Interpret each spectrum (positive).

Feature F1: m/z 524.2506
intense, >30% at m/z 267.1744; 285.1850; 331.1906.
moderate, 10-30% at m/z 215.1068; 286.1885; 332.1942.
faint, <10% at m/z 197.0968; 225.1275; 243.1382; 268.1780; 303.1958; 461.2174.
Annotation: Ion C26H38NO10+, likely [M+NH4]+ of C26H34O10; structure open. Class: Prenol lipids. Retention 260 s.
Fragment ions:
- 197.0968 C14H13O+
- 215.1068 C14H15O2+
- 225.1275 C16H17O+
- 243.1382 C16H19O2+
- 267.1744 C19H23O+
- 285.1850 C19H25O2+
- 303.1958 C19H27O3+
- 331.1906 C20H27O4+
- 461.2174 C25H33O8+

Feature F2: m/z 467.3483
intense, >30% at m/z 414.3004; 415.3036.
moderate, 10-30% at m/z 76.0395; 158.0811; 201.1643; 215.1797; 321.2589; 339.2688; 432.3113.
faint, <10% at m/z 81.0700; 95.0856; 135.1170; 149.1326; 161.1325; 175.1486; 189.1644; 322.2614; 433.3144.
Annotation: [M+NH4]+ of C26H43NO5; probably Glycoursodeoxycholic acid, CC(CCC(=O)NCC(=O)O)C1CCC2C3C(O)CC4CC(O)CCC4(C)C3CCC12C or a near isomer. Class: Steroids and steroid derivatives. Retention 263 s.
Fragment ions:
- 76.0395 C2H6NO2+
- 81.0700 C6H9+
- 95.0856 C7H11+
- 135.1170 C10H15+
- 149.1326 C11H17+
- 158.0811 C7H12NO3+
- 161.1325 C12H17+
- 175.1486 C13H19+
- 189.1644 C14H21+
- 201.1643 C15H21+
- 215.1797 C16H23+
- 321.2589 C24H33+
- 339.2688 C24H35O+
- 414.3004 C26H40NO3+
- 432.3113 C26H42NO4+

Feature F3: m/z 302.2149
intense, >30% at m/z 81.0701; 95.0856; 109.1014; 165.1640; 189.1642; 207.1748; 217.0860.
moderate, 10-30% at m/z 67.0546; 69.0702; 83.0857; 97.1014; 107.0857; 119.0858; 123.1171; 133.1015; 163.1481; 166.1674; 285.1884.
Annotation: Best ion formula, uncertain: C16H32NO2S+. Retention 265 s.
Fragment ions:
- 67.0546 C5H7+
- 69.0702 C5H9+
- 81.0701 C6H9+
- 83.0857 C6H11+
- 95.0856 C7H11+
- 97.1014 C7H13+
- 107.0857 C8H11+
- 109.1014 C8H13+
- 119.0858 C9H11+
- 123.1171 C9H15+
- 133.1015 C10H13+
- 163.1481 C12H19+
- 165.1640 C12H21+
- 189.1642 C14H21+
- 207.1748 C14H23O+
- 285.1884 C16H29O2S+

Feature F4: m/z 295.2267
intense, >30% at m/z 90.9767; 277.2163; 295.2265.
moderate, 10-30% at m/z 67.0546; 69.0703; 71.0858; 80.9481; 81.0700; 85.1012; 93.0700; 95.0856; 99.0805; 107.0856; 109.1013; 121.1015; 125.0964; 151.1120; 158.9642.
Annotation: Ion C18H31O3+, likely [M+H]+ of C18H30O3; structure open. Retention 265 s.
Fragment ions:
- 67.0546 C5H7+
- 69.0703 C5H9+
- 71.0858 C5H11+
- 81.0700 C6H9+
- 85.1012 C6H13+
- 93.0700 C7H9+
- 95.0856 C7H11+
- 99.0805 C6H11O+
- 107.0856 C8H11+
- 109.1013 C8H13+
- 121.1015 C9H13+
- 125.0964 C8H13O+
- 151.1120 C10H15O+
- 277.2163 C18H29O2+
- 295.2265 C18H31O3+ (precursor)

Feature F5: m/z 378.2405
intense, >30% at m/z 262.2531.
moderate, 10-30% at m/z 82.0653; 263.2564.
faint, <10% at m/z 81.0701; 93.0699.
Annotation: The ion is C18H37NO5P+. Much of the strong signal is not assigned to this ion. Retention 267 s.

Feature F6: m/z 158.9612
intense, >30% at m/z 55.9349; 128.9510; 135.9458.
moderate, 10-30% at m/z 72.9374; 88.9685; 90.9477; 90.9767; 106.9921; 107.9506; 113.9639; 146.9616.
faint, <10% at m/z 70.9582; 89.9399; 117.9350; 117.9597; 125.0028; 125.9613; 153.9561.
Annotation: Reads as inorganic or metal-containing ion. Retention 267 s.

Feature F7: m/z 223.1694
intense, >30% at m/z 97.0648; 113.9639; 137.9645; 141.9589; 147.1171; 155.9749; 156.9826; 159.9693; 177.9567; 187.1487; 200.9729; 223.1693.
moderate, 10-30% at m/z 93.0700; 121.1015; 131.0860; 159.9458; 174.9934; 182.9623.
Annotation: Best ion formula, uncertain: C14H23O2+. Much of the strong signal is not assigned to this ion. Retention 267 s.

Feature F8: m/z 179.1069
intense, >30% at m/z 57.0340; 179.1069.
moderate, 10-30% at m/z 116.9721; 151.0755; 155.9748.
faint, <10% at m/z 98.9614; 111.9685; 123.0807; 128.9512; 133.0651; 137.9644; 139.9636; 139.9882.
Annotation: Ion C11H15O2+, likely [M+H]+ of C11H14O2; structure open. Retention 268 s.
Fragment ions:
- 57.0340 C3H5O+
- 123.0807 C8H11O+
- 133.0651 C9H9O+
- 151.0755 C9H11O2+
- 179.1069 C11H15O2+ (precursor)
Possible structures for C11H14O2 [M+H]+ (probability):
- 1-(4-ethoxyphenyl)propan-1-one, CCOc1ccc(C(=O)CC)cc1, p=30%
- something else, p=70%

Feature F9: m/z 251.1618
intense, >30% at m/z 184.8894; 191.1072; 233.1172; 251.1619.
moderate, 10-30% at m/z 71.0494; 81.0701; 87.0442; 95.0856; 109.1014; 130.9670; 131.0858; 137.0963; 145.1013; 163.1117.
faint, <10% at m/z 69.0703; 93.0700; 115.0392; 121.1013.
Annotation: The ion is C13H24NaO3+. Another ion of the same compound would help confirm this. Retention 268 s.

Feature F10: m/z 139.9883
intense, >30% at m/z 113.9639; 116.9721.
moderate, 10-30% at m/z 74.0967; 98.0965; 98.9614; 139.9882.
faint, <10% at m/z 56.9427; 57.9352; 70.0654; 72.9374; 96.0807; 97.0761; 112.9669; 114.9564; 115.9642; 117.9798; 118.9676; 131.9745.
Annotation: Reads as inorganic or metal-containing ion. Retention 269 s.

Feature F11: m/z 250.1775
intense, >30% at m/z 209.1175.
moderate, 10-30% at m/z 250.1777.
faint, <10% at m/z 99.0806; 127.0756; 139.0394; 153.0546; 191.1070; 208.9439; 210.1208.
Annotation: The ion is C13H25NNaO2+. Another ion of the same compound would help confirm this. Much of the strong signal is not assigned to this ion. Retention 270 s.

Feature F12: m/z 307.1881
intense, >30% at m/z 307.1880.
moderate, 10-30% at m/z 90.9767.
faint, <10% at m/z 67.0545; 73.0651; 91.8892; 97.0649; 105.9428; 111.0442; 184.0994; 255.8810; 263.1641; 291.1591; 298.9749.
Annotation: The ion is C16H28NaO4+. Another ion of the same compound would help confirm this. Retention 273 s.

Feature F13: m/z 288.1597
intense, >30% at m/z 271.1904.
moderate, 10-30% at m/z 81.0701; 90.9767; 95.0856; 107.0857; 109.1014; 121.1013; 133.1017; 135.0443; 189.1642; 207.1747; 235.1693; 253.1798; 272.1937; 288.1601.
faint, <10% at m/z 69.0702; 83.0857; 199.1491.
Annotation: Best ion formula, uncertain: C17H22NO3+. Much of the strong signal is not assigned to this ion. Retention 273 s.

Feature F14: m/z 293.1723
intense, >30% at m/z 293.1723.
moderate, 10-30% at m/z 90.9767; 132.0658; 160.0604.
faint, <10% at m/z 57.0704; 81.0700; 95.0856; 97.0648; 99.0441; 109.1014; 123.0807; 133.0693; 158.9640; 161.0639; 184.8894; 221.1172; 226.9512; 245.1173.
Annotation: Best ion formula, uncertain: C15H26NaO4+. Another ion of the same compound would help confirm this. Retention 274 s.

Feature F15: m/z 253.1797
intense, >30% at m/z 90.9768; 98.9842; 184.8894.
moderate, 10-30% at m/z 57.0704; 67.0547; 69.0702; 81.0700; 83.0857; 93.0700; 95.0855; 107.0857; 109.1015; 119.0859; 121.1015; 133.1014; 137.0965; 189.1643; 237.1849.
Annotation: The ion is C15H25O3+. Retention 274 s.
Fragment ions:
- 57.0704 C4H9+
- 67.0547 C5H7+
- 69.0702 C5H9+
- 81.0700 C6H9+
- 83.0857 C6H11+
- 93.0700 C7H9+
- 95.0855 C7H11+
- 107.0857 C8H11+
- 109.1015 C8H13+
- 119.0859 C9H11+
- 121.1015 C9H13+
- 133.1014 C10H13+
- 137.0965 C9H13O+
- 189.1643 C14H21+

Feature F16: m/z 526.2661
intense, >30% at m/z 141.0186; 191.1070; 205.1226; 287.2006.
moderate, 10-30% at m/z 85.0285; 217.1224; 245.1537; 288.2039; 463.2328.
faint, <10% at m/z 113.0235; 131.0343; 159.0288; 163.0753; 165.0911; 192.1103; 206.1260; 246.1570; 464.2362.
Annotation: Ion C26H40NO10+, likely [M+NH4]+ of C26H36O10; structure open. Class: Prenol lipids. Retention 276 s.
Fragment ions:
- 85.0285 C4H5O2+
- 113.0235 C5H5O3+
- 131.0343 C5H7O4+
- 141.0186 C6H5O4+
- 159.0288 C6H7O5+
- 163.0753 C10H11O2+
- 165.0911 C10H13O2+
- 191.1070 C12H15O2+
- 205.1226 C13H17O2+
- 217.1224 C14H17O2+
- 245.1537 C16H21O2+
- 287.2006 C19H27O2+
- 463.2328 C25H35O8+

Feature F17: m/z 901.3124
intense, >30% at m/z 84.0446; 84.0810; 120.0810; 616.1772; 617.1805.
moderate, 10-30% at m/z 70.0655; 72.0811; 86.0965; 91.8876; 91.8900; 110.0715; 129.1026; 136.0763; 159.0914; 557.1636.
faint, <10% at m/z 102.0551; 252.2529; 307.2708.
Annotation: Fragments with one fitting formula: 159.0914 C10H11N2+, 136.0763 C8H10NO+, 129.1026 C6H13N2O+, 120.0810 C8H10N+, 110.0715 C5H8N3+, 102.0551 C4H8NO2+, 86.0965 C5H12N+, 84.0810 C5H10N+, 84.0446 C4H6NO+, 72.0811 C4H10N+, 70.0655 C4H8N+. Possible markers: 136.0763 (tyrosine immonium), 120.0810 (phenylalanine immonium), 86.0965 (leucine or isoleucine immonium). Retention 276 s.

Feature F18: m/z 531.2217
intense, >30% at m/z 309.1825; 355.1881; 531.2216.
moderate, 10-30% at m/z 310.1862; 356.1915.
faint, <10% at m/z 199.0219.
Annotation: Ion C26H36NaO10+, likely [M+Na]+ of C26H36O10; structure open. Retention 276 s.
Fragment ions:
- 199.0219 C6H8NaO6+
- 309.1825 C19H26NaO2+
- 355.1881 C20H28NaO4+
- 531.2216 C26H36NaO10+ (precursor)

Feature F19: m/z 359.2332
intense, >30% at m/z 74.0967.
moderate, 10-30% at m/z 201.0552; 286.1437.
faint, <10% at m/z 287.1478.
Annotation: Ion C21H31N2O3+, likely [M+H]+ of C21H30N2O3; structure open. Retention 279 s.
Fragment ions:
- 74.0967 C4H12N+
- 201.0552 C12H9O3+
- 286.1437 C17H20NO3+

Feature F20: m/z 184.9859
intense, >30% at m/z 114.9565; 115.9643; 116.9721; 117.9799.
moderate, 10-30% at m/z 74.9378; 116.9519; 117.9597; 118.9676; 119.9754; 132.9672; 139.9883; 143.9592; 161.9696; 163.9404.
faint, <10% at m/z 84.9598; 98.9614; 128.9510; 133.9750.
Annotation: Reads as inorganic or metal-containing ion. Retention 280 s.

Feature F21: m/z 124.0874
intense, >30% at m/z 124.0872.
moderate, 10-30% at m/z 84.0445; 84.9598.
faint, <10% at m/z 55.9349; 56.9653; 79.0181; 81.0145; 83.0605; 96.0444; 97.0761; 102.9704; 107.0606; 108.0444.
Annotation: Best ion formula, uncertain: C6H10N3+. This spectrum alone may not be enough to confirm it. Retention 281 s.

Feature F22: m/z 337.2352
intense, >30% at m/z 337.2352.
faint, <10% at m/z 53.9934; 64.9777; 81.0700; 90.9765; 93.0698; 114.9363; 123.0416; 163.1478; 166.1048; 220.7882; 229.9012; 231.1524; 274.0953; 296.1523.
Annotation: Best ion formula, uncertain: C18H34NaO4+. This scan alone may not settle the call. Retention 283 s.

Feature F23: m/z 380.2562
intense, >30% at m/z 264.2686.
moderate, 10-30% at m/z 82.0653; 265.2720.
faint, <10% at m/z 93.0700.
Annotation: Probably SPBP 18:1;O2, C18H38NO5P, as [M+H]+. Much of the strong signal is not assigned to this ion. Retention 283 s.

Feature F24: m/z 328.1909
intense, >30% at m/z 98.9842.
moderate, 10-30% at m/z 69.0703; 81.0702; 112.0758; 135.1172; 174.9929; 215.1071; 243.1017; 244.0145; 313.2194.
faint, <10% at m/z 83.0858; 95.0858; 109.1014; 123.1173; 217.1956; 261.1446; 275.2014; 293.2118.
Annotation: Best ion formula, uncertain: C20H26NO3+. Much of the strong signal is not assigned to this ion. Retention 285 s.

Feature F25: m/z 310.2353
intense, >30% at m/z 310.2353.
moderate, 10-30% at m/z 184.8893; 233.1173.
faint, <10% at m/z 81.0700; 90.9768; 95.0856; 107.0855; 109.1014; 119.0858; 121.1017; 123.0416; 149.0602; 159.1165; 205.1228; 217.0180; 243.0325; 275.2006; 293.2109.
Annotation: The ion is C16H33NNaO3+. Another ion of the same compound would help confirm this. Retention 285 s.

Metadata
Species: Homo sapiens
Mass spectrometer: Q Exactive
Study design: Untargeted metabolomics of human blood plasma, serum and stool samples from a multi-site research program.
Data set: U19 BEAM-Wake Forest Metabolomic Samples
